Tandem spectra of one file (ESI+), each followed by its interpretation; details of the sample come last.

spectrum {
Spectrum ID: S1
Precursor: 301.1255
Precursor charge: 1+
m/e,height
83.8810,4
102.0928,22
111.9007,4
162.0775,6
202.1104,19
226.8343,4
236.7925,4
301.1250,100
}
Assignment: Ion formula probably C10H17N6O5+. Another ion of the same compound would help confirm this. Confidence 0.57. Eluted at 0.5 min.
Assigned peaks: 301.1250: C10H17N6O5+ precursor; 102.0928: C5H12NO+

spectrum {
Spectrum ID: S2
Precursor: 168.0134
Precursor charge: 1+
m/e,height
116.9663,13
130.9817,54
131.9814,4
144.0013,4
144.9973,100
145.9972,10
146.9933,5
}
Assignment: Likely inorganic or metal-containing ion. This scan alone may not settle the call. Confidence 0.78. Eluted at 0.5 min.

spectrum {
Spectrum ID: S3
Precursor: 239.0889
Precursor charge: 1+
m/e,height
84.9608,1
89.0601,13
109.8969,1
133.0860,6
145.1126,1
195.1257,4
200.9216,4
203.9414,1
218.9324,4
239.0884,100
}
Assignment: Tentatively Lactone G (AA-DEG), O=C1CCCCC(=O)OCCOCCO1 (C10H16O5, [M+Na]+). Another ion of the same compound would help confirm this. Confidence 0.58. Eluted at 0.5 min.
Assigned peaks: 239.0884: C10H16NaO5+ precursor; 133.0860: C6H13O3+; 89.0601: C4H9O2+

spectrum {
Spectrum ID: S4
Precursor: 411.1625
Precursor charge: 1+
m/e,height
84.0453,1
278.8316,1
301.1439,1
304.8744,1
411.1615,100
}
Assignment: Ion formula probably C18H28NaO9+. Another ion of the same compound would help confirm this. Eluted at 0.5 min.

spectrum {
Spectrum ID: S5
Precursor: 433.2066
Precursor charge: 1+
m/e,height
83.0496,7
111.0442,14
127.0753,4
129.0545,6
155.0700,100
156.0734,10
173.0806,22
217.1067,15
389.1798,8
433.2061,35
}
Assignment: Tentatively 1,4,7,14,17,20-hexaoxacyclohexacosane-8,13,21,26-tetrone, O=C1CCCCC(=O)OCCOCCOC(=O)CCCCC(=O)OCCOCCO1 (C20H32O10, [M+H]+). Class: Carboxylic acids and derivatives. Confidence 0.67. Eluted at 0.5 min.
Assigned peaks: 433.2061: C20H33O10+ precursor; 389.1798: C18H29O9+; 217.1067: C10H17O5+; 173.0806: C8H13O4+; 155.0700: C8H11O3+; 129.0545: C6H9O3+; 127.0753: C7H11O2+; 111.0442: C6H7O2+; 83.0496: C5H7O+
Chance of each structure for C20H32O10 [M+H]+: 0.67 1,4,7,14,17,20-hexaoxacyclohexacosane-8,13,21,26-tetrone, O=C1CCCCC(=O)OCCOCCOC(=O)CCCCC(=O)OCCOCCO1; 0.33 something else

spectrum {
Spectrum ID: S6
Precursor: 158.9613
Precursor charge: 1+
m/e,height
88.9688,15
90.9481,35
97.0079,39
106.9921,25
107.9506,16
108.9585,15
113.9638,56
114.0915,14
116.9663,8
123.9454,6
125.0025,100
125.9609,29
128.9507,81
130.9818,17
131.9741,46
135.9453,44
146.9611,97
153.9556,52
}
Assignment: Likely inorganic or metal-containing ion. Confidence 0.80. Eluted at 0.5 min.

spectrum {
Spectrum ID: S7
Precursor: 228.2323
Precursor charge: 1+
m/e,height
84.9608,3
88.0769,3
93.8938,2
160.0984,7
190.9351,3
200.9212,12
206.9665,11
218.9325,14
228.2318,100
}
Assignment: Likely inorganic or metal-containing ion. Confidence 0.80. Eluted at 0.5 min.

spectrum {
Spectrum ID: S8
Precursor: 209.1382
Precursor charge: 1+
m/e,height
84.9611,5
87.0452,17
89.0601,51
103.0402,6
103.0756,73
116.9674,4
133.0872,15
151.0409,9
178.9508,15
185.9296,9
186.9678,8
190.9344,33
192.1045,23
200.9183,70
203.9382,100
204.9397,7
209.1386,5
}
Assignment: Composition C9H21O5+; not identified further. Some main peaks are unassigned, so the spectrum may be mixed. Eluted at 0.5 min.

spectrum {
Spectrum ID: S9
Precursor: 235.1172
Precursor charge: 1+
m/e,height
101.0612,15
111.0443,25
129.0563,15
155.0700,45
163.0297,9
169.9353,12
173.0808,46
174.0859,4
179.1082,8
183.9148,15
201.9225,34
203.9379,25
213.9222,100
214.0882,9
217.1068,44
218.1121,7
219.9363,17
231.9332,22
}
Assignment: Likely formula C10H18O6 ([M+H]+, ion C10H19O6+). Eluted at 0.5 min.

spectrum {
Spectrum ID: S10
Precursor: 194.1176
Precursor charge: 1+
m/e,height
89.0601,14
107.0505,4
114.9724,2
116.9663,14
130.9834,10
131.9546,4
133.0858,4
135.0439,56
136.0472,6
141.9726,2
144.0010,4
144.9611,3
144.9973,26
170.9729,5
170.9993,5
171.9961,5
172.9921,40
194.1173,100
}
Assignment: Ion formula probably C11H16NO2+. Eluted at 0.5 min.

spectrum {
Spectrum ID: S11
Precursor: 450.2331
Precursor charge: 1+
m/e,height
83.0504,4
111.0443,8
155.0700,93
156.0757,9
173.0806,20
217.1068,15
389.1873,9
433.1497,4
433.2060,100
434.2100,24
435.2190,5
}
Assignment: [M+NH4]+ of C20H32O10, probably 1,4,7,14,17,20-hexaoxacyclohexacosane-8,13,21,26-tetrone, O=C1CCCCC(=O)OCCOCCOC(=O)CCCCC(=O)OCCOCCO1. Class: Carboxylic acids and derivatives. Confidence 0.74. Eluted at 0.6 min.
Assigned peaks: 433.2060: C20H33O10+; 217.1068: C10H17O5+; 173.0806: C8H13O4+; 155.0700: C8H11O3+; 111.0443: C6H7O2+; 83.0504: C5H7O+
Chance of each structure for C20H32O10 [M+NH4]+: 0.74 1,4,7,14,17,20-hexaoxacyclohexacosane-8,13,21,26-tetrone, O=C1CCCCC(=O)OCCOCCOC(=O)CCCCC(=O)OCCOCCO1; 0.26 something else

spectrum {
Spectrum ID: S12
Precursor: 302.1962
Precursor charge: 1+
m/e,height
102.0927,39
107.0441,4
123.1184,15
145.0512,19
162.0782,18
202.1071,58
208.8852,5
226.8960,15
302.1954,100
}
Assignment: Tentatively CC1(C)CC(O)CC(C)(C)N1CCOC(=O)CCC(=O)O (C15H27NO5, [M+H]+). Confidence 0.52. Eluted at 0.6 min.
Assigned peaks: 302.1954: C15H28NO5+ precursor; 202.1071: C9H16NO4+; 162.0782: C6H12NO4+; 145.0512: C6H9O4+; 123.1184: C9H15+; 102.0927: C5H12NO+
Chance of each structure for C15H27NO5 [M+H]+: 0.52 CC1(C)CC(O)CC(C)(C)N1CCOC(=O)CCC(=O)O; 0.48 something else

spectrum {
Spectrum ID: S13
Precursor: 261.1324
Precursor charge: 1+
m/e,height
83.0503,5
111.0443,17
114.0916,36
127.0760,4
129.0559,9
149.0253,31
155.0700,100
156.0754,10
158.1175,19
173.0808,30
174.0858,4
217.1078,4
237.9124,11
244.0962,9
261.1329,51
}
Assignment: Reads as magnesium adduct ion (MgC12H19N3O2+). Confidence 0.65. Eluted at 0.6 min.

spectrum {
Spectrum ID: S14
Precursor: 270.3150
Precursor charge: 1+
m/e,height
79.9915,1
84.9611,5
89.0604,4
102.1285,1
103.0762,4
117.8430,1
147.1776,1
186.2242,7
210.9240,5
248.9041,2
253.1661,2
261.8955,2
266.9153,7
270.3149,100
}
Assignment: Ion formula probably C18H40N+. Eluted at 0.6 min.

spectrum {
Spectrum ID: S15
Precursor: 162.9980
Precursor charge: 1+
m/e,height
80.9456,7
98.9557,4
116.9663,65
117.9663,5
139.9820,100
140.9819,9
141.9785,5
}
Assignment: Likely inorganic or metal-containing ion. Confidence 0.80. Eluted at 0.6 min.

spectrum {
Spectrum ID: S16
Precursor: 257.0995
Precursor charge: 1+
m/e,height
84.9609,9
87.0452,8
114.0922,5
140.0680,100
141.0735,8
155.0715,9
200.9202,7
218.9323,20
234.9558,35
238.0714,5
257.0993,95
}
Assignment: Composition C10H18NaO6+; not identified further. Another ion of the same compound would help confirm this. Some main peaks are unassigned, so the spectrum may be mixed. Eluted at 0.6 min.

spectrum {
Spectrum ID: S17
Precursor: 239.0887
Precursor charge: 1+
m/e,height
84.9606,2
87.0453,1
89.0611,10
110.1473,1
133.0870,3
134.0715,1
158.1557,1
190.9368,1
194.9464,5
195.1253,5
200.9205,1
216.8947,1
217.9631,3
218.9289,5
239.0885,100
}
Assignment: Composition C10H16NaO5+; not identified further. Another ion of the same compound would help confirm this. Eluted at 0.6 min.

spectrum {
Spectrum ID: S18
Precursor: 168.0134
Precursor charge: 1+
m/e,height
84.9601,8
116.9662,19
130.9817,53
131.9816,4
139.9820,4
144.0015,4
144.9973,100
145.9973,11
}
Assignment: Likely inorganic or metal-containing ion. This scan alone may not settle the call. Confidence 0.78. Eluted at 0.6 min.

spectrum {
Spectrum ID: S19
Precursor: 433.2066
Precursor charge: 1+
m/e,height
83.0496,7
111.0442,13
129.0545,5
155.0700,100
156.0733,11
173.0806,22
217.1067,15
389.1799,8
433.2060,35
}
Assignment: Tentatively 1,4,7,14,17,20-hexaoxacyclohexacosane-8,13,21,26-tetrone, O=C1CCCCC(=O)OCCOCCOC(=O)CCCCC(=O)OCCOCCO1 (C20H32O10, [M+H]+). Class: Carboxylic acids and derivatives. Confidence 0.67. Eluted at 0.6 min.
Assigned peaks: 433.2060: C20H33O10+ precursor; 389.1799: C18H29O9+; 217.1067: C10H17O5+; 173.0806: C8H13O4+; 155.0700: C8H11O3+; 129.0545: C6H9O3+; 111.0442: C6H7O2+; 83.0496: C5H7O+
Chance of each structure for C20H32O10 [M+H]+: 0.67 1,4,7,14,17,20-hexaoxacyclohexacosane-8,13,21,26-tetrone, O=C1CCCCC(=O)OCCOCCOC(=O)CCCCC(=O)OCCOCCO1; 0.33 something else

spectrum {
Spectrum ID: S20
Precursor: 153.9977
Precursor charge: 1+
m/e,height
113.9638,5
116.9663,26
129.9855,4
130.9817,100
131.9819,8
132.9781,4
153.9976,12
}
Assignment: Likely inorganic or metal-containing ion. Confidence 0.80. Eluted at 0.6 min.

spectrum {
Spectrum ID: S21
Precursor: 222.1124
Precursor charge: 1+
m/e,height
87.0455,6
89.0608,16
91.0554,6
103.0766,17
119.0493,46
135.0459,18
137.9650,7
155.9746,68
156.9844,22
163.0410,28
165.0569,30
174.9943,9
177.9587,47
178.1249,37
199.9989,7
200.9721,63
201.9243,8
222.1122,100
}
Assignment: Composition C12H16NO3+; not identified further. This scan alone may not settle the call. Eluted at 0.6 min.

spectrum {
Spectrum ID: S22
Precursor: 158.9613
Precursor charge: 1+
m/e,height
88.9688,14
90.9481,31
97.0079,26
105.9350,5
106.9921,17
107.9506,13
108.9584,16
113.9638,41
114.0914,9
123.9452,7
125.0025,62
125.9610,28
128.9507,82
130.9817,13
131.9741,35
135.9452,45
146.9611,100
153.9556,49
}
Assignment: Likely inorganic or metal-containing ion. Confidence 0.80. Eluted at 0.6 min.

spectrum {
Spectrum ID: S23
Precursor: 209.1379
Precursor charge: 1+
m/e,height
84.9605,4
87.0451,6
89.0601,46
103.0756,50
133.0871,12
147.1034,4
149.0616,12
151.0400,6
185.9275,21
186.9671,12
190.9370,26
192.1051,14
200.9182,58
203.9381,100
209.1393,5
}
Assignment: Composition C9H21O5+; not identified further. Some main peaks are unassigned, so the spectrum may be mixed. Eluted at 0.6 min.

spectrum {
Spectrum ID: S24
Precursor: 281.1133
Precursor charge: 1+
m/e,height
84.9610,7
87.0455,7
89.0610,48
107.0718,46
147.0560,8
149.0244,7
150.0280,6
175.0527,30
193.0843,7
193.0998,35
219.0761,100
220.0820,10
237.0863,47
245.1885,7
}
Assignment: Ion formula probably C13H17N2O5+. This scan alone may not settle the call. Confidence 0.73. Eluted at 0.6 min.
Assigned peaks: 237.0863: C11H13N2O4+; 219.0761: C11H11N2O3+; 193.0998: C10H13N2O2+; 193.0843: C6H13N2O5+; 175.0527: C9H7N2O2+; 149.0244: C8H5O3+; 147.0560: C8H7N2O+; 107.0718: C4H11O3+; 89.0610: C4H9O2+; 87.0455: C4H7O2+
Chance of each structure for C13H18N2O6 [M+H-H2O]+: 0.16 Cc1ccc(NC(=O)OCCO)cc1NC(=O)OCCO; 0.84 something else

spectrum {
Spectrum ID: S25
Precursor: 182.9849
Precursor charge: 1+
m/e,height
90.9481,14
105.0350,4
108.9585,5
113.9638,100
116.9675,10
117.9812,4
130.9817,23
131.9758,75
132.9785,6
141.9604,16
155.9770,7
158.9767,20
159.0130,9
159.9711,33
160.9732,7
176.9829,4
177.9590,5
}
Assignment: Likely inorganic or metal-containing ion. Confidence 0.80. Eluted at 0.6 min.

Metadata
Organism or sample type: Homo sapiens
Instrument: Q Exactive
Study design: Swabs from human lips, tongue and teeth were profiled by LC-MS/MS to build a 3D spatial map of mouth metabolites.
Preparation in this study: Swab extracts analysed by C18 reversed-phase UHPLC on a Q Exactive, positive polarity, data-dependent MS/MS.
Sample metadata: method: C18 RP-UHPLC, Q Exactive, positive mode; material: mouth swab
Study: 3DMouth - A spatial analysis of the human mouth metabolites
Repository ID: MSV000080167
